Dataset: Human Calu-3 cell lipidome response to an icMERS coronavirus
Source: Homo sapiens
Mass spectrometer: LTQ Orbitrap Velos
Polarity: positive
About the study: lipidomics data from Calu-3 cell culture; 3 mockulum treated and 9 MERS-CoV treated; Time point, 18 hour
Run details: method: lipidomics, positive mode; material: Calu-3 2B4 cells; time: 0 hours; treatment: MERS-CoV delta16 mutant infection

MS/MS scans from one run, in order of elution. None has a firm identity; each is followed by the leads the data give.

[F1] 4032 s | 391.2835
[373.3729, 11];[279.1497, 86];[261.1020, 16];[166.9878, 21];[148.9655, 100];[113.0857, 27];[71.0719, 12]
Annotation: Ion formula probably C24H39O4+. This scan alone may not settle the call. Much of the strong signal is not assigned to this ion.

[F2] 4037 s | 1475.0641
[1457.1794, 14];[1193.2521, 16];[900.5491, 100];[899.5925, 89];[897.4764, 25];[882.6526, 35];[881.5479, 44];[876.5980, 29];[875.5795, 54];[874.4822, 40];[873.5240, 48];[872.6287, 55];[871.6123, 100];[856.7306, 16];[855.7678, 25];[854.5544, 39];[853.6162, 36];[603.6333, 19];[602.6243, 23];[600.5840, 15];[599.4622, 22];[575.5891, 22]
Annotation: Ion formula probably C81H152NO17P2+. What was isolated is the M+2 isotope of that ion.

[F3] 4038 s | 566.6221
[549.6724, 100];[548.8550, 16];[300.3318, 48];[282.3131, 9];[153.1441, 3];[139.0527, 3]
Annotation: Ion formula probably C38H80NO+. This scan alone may not settle the call. Much of the strong signal is not assigned to this ion.

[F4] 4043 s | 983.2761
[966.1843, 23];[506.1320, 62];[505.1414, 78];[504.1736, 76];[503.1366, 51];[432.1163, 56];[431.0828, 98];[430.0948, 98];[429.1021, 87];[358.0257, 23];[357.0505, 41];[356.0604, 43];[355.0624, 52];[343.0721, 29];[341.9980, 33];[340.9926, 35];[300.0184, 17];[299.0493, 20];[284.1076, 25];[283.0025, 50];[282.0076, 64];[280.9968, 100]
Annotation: Likely siloxane background ion. This scan alone may not settle the call. Estimated probability 0.93.

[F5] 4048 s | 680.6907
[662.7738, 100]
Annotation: Composition C44H90NO3+; not identified further. This scan alone may not settle the call. Much of the strong signal is not assigned to this ion.

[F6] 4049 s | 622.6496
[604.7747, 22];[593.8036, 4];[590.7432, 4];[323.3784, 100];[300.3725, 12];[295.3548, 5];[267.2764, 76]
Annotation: Ion formula probably C41H84NO2+. This scan alone may not settle the call. Much of the strong signal is not assigned to this ion.

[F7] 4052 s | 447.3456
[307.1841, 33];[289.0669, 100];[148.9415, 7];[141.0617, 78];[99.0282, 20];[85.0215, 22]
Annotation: Ion formula probably C28H47O4+. This scan alone may not settle the call. Much of the strong signal is not assigned to this ion.

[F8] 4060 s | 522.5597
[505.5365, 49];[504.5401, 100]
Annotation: Ion formula probably C35H72NO+. This scan alone may not settle the call.

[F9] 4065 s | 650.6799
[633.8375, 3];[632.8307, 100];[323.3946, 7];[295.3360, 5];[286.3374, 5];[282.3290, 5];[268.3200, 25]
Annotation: Composition C43H88NO2+; not identified further. This scan alone may not settle the call. Much of the strong signal is not assigned to this ion.

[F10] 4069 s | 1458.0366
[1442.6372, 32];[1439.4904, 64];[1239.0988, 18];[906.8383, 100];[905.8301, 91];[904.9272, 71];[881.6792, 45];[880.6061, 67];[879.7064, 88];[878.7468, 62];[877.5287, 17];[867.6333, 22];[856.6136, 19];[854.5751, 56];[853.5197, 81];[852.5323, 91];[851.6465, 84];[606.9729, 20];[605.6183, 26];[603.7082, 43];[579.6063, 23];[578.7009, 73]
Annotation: Ion formula probably C81H151O17P2+. Another ion of the same compound would help confirm this. Much of the strong signal is not assigned to this ion.

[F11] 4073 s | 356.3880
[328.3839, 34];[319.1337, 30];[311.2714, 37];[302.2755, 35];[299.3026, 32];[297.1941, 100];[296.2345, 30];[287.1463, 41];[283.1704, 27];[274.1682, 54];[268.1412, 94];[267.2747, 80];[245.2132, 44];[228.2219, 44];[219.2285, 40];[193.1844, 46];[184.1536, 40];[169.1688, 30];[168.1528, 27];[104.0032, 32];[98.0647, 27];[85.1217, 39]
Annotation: Ion formula probably C23H50NO+. This scan alone may not settle the call. Much of the strong signal is not assigned to this ion.

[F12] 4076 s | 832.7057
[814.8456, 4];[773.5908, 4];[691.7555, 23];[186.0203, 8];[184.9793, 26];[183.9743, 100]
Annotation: Ion formula probably C48H97NO7P+. What was isolated is the M+2 isotope of that ion.

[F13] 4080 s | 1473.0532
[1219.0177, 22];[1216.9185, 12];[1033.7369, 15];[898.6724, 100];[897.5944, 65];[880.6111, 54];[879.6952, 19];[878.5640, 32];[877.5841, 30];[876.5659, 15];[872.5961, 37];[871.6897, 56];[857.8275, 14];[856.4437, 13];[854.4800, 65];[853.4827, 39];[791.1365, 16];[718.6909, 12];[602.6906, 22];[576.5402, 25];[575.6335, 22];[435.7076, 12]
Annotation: Ion formula probably C81H152NO17P2+. This scan alone may not settle the call. Much of the strong signal is not assigned to this ion.

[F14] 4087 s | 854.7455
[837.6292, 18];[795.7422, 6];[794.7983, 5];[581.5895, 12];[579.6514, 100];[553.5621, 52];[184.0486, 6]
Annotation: Composition C51H100NO8+; not identified further. This scan alone may not settle the call.

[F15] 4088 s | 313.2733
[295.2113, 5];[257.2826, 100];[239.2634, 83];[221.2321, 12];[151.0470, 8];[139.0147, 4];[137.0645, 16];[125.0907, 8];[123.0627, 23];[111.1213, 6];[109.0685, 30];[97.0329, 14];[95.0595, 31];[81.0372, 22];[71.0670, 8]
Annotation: Ion formula probably C19H37O3+. Much of the strong signal is not assigned to this ion.

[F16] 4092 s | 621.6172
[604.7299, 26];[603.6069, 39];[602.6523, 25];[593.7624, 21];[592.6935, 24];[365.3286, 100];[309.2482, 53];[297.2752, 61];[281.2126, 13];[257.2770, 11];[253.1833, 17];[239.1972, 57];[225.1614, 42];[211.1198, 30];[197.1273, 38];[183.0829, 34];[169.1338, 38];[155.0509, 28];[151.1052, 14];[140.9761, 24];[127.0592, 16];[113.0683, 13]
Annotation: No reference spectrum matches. No confident formula. Losses from the precursor: H2O to 603.6069. Low-mass fragments fit 169.1338 C9H17N2O+.

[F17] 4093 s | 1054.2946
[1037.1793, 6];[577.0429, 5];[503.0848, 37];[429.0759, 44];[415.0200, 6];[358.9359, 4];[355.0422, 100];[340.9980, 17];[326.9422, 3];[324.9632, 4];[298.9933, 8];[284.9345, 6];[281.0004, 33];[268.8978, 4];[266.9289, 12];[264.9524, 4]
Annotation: Likely siloxane background ion. This scan alone may not settle the call. Estimated probability 0.93.

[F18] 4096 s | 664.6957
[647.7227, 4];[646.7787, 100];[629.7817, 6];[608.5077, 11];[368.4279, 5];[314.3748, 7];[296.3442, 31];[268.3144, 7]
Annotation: Composition C44H90NO2+; not identified further. This scan alone may not settle the call. Much of the strong signal is not assigned to this ion.

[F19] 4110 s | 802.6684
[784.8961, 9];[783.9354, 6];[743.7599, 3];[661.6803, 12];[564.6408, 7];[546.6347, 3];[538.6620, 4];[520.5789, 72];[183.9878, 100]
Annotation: Ion formula probably C46H93NO7P+. This scan alone may not settle the call.

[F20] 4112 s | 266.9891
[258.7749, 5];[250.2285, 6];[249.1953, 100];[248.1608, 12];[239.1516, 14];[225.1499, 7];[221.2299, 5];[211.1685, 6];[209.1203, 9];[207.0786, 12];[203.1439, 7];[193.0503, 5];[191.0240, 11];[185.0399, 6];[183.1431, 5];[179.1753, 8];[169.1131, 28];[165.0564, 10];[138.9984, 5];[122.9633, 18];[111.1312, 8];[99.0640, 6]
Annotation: Likely inorganic or metal-containing ion. This scan alone may not settle the call. Estimated probability 0.78.

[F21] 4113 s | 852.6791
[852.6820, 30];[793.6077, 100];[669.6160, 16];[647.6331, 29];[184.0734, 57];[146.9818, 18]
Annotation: C48H96NNaO7P+; most likely C48H96NO7P as [M+Na]+. No structure assigned. Class: Glycerophospholipids. Estimated probability 0.76.
Fragment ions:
852.6820: C48H96NNaO7P+ (precursor)
793.6077: C45H87NaO7P+ (C3H9N lost)
146.9818: C2H5NaO4P+

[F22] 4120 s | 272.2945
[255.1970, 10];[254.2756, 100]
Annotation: Ion formula probably C17H38NO+. This scan alone may not settle the call. Much of the strong signal is not assigned to this ion.
